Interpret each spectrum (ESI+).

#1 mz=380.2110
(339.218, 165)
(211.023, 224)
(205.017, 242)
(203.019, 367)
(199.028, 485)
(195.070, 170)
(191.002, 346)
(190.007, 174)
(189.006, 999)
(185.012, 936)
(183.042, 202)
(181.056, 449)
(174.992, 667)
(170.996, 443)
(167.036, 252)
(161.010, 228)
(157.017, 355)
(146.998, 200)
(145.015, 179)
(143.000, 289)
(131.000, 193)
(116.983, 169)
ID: Likely metal adduct ion. (p = 0.60). Observed at 513 s.

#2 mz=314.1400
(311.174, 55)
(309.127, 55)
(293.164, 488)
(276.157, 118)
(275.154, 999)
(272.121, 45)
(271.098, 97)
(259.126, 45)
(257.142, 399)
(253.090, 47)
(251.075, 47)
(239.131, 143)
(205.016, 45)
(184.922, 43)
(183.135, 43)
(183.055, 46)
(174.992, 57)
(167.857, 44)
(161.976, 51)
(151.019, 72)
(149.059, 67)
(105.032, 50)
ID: Best ion formula, uncertain: C18H20NO4+. A better scan would help confirm this. Some main peaks are unassigned, so the spectrum may be mixed. Observed at 423 s.

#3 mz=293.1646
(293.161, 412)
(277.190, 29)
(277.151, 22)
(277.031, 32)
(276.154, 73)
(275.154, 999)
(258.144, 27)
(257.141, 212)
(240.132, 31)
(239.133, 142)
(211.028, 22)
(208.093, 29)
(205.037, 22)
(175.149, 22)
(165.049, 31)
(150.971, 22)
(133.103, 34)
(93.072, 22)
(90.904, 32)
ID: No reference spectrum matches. Formula candidates: C19H21N2O+ 0.91. If right, neutral C19H20N2O, [M+H]+. Mass differences fit H2O to 275.154. Observed at 423 s.

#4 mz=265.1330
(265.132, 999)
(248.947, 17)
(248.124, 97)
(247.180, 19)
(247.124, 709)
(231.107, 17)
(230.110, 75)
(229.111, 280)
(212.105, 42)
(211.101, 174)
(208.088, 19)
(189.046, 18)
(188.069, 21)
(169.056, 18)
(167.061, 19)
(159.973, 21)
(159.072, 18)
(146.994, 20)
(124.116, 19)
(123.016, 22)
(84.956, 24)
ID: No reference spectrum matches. No formula scored well. Mass differences fit H2O to 247.124, 2 H2O to 229.111. Observed at 369 s.

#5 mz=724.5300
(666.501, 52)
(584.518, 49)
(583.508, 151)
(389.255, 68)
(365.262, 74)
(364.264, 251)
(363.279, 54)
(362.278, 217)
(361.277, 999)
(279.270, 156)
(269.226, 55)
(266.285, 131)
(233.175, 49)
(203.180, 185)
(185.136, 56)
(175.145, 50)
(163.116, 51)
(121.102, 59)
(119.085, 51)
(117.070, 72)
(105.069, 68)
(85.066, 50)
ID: A weak lead: PE O-36:5, C41H74NO7P, [M+H]+. (p = 0.52). Observed at 553 s.
Peak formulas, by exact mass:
85.066 C5H9O+
117.070 C9H9+
119.085 C9H11+
121.102 C9H13+
203.180 C15H23+
233.175 C12H25O4+
266.285 C18H36N+
269.226 C20H29+
279.270 C19H35O+
583.508 C39H67O3+ loss of C2H8NO4P
584.518 C35H71NO3P+ loss of C6H4O4

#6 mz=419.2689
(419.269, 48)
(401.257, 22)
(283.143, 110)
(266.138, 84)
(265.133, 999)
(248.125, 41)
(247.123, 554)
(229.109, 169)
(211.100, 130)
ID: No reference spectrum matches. Formula candidates: C27H35N2O2+ 0.80; C19H39N4O4S+ 0.11. If right, neutral C27H34N2O2, [M+H]+. If C27H35N2O2+: assigned ions: 283.143 C17H19N2O2+, 265.133 C17H17N2O+, 247.123 C17H15N2+. Observed at 369 s.

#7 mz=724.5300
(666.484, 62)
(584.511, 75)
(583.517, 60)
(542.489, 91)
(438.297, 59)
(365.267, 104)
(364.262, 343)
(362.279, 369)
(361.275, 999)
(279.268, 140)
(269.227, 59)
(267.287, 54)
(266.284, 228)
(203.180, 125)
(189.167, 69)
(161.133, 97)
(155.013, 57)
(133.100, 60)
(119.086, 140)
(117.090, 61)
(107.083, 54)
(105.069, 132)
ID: A weak lead: PE O-36:5, C41H74NO7P, [M+H]+. (p = 0.53). Observed at 554 s.
Peak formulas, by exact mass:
119.086 C9H11+
161.133 C12H17+
203.180 C15H23+
266.284 C18H36N+
269.227 C20H29+
279.268 C19H35O+
361.275 C23H37O3+
364.262 C18H39NO4P+
438.297 C21H45NO6P+
666.484 C38H69NO6P+ loss of C3H6O

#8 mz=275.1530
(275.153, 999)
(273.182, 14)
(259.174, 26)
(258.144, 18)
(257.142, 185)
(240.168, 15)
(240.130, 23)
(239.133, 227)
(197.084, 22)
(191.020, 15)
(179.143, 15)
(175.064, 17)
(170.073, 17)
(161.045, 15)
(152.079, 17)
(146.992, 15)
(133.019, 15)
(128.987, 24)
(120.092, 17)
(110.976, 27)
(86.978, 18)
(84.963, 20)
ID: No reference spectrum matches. Formula candidates: C13H24ClN2O2+ 0.08. Mass differences fit 2 H2O to 239.133. Observed at 419 s.

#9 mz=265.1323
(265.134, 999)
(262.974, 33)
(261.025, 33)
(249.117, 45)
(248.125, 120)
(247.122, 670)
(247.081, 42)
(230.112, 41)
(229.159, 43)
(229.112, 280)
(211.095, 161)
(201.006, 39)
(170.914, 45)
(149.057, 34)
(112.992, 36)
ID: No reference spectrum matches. No formula scored well. Mass differences fit H2O to 247.122, 2 H2O to 229.112. Observed at 370 s.

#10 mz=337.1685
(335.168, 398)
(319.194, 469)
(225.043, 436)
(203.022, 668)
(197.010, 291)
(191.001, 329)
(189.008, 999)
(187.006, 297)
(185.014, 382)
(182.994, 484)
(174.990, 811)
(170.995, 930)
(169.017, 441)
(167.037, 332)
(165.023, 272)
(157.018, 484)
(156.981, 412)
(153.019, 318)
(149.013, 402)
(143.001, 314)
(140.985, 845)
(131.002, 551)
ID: Likely metal adduct ion. (p = 0.71). Observed at 486 s.

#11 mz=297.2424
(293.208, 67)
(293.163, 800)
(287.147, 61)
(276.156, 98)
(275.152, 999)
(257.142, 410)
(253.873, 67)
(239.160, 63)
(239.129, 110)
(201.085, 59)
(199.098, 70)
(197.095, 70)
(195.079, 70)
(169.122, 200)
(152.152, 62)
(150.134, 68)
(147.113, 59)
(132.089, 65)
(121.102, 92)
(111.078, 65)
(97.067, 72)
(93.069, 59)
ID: Best ion formula, uncertain: C18H33O3+. A better scan would help confirm this. Some main peaks are unassigned, so the spectrum may be mixed. Observed at 422 s.

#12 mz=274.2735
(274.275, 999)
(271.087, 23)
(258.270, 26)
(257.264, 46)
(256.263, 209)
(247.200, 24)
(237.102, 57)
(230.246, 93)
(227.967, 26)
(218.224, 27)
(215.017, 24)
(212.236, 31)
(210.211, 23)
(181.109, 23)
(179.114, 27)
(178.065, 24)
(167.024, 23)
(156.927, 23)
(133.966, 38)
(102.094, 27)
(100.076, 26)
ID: Best ion formula, uncertain: C16H36NO2+. Observed at 321 s.

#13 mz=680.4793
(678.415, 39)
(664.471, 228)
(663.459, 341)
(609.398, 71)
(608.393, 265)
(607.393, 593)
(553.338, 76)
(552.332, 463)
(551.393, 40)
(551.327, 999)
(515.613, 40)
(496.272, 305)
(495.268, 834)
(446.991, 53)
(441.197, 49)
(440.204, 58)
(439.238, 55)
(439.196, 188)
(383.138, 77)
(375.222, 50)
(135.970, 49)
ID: [M+NH4]+ of C42H63O4P, probably Tris(2,4-di-tert-butylphenyl)phosphate, CC(C)(C)c1ccc(OP(=O)(Oc2ccc(C(C)(C)C)cc2C(C)(C)C)Oc2ccc(C(C)(C)C)cc2C(C)(C)C)c(C(C)(C)C)c1. Likely class: Organic phosphoric acids and derivatives. (p = 0.78). Observed at 673 s.
Peak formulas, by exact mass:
495.268 C30H40O4P+ loss of C12H27N
551.327 C34H48O4P+ loss of C8H19N
607.393 C38H56O4P+ loss of C4H11N
663.459 C42H64O4P+ loss of NH3
Ranked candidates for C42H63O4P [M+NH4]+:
Tris(2,4-di-tert-butylphenyl)phosphate, CC(C)(C)c1ccc(OP(=O)(Oc2ccc(C(C)(C)C)cc2C(C)(C)C)Oc2ccc(C(C)(C)C)cc2C(C)(C)C)c(C(C)(C)C)c1: 0.78
other: 0.22

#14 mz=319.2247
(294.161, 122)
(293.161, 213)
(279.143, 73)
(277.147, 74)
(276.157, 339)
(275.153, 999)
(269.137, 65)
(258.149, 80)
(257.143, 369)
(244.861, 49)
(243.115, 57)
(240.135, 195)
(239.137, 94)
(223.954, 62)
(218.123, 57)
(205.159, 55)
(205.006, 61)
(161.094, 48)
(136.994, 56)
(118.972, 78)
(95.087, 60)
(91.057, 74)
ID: The ion is C18H32NaO3+. Another ion of the same compound would help confirm this. Some main peaks are unassigned, so the spectrum may be mixed. Observed at 420 s.

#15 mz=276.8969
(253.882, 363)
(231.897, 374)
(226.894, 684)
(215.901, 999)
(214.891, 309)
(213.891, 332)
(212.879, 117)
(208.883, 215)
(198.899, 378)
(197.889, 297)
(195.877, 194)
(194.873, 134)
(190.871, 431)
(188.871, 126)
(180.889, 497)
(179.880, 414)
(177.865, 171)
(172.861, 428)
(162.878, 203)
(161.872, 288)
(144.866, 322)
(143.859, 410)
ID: Likely inorganic or metal-containing ion. (p = 0.80). Observed at 745 s.

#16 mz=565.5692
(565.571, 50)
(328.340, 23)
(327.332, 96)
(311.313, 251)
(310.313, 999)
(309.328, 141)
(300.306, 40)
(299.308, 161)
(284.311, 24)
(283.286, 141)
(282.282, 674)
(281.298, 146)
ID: Best ion formula, uncertain: C36H73N2O2+. A better scan would help confirm this. Observed at 583 s.

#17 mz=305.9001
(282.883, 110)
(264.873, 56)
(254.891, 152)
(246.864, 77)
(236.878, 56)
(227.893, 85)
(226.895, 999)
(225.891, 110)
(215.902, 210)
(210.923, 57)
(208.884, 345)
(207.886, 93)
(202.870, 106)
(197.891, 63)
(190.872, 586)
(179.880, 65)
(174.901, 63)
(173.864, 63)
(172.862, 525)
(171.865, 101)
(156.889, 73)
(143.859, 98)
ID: Likely inorganic or metal-containing ion. (p = 0.80). Observed at 738 s.

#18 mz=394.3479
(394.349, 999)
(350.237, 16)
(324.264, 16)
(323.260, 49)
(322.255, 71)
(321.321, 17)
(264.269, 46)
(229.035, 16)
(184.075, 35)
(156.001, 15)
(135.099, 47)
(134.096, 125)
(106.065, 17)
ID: [M+H]+ of C28H43N; best candidate, uncertain: DODPA, CC(C)(C)CC(C)(C)c1ccc(Nc2ccc(C(C)(C)CC(C)(C)C)cc2)cc1. (p = 0.64). Observed at 593 s.
Peak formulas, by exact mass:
106.065 C7H8N+
134.096 C9H12N+
264.269 C18H34N+ loss of C10H10
322.255 C23H32N+ loss of C5H12
323.260 C23H33N+•
394.349 C28H44N+ precursor
Ranked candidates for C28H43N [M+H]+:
DODPA, CC(C)(C)CC(C)(C)c1ccc(Nc2ccc(C(C)(C)CC(C)(C)C)cc2)cc1: 0.64
CCCCCC(C)(C)c1ccc(Nc2ccc(C(C)(C)CCCCC)cc2)cc1: 0.15
CCC(C)(C)C(C)(C)c1ccc(Nc2ccc(C(C)(C)C(C)(C)CC)cc2)cc1: 0.05
CCCC(C)C(C)(C)c1ccc(Nc2ccc(C(C)(C)C(C)CCC)cc2)cc1: 0.04
other: 0.12

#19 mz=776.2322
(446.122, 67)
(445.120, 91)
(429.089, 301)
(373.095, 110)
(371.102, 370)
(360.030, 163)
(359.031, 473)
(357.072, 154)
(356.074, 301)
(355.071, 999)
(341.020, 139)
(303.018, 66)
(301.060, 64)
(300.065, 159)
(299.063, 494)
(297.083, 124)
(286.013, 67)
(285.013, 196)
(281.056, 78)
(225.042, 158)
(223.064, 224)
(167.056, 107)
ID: Likely siloxane background ion. (p = 0.95). Observed at 597 s.

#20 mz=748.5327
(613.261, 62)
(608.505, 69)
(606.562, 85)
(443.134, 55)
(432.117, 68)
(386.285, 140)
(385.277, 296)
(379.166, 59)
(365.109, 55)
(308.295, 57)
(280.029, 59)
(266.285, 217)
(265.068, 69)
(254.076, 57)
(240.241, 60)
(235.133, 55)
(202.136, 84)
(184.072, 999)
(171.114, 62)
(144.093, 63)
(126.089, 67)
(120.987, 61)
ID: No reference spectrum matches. Formula candidates: C41H75NNaO9+ 0.20. Observed at 510 s.

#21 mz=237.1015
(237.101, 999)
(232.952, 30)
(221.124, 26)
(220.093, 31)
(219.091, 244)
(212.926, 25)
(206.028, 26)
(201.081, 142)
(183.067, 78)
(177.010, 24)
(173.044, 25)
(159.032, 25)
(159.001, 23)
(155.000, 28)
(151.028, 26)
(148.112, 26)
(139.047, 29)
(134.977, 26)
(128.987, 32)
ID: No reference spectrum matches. No formula scored well. Mass differences fit H2O to 219.091, 2 H2O to 201.081. Observed at 311 s.

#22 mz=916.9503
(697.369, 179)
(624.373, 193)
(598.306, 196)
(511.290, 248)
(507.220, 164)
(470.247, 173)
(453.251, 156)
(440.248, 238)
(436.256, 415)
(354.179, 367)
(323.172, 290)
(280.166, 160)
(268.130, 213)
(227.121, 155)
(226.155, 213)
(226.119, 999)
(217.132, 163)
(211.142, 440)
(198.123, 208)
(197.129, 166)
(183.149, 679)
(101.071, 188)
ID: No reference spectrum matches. No formula scored well. Small ions: 101.071 C4H9N2O+. Observed at 313 s.

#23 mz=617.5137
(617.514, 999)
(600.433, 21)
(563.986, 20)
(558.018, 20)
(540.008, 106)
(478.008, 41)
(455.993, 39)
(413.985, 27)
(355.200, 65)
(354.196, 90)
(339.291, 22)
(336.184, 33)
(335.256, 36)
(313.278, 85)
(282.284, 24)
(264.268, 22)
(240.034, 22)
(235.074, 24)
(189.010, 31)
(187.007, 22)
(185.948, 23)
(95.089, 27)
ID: Best ion formula, uncertain: C37H70NaO5+. A better scan would help confirm this. Observed at 514 s.

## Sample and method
Species: Homo sapiens
MS platform: maXis
Material: breast milk
Method: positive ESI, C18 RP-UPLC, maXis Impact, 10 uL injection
Extract: methanol-water (4:1)
Clinical group: healthy
Accession: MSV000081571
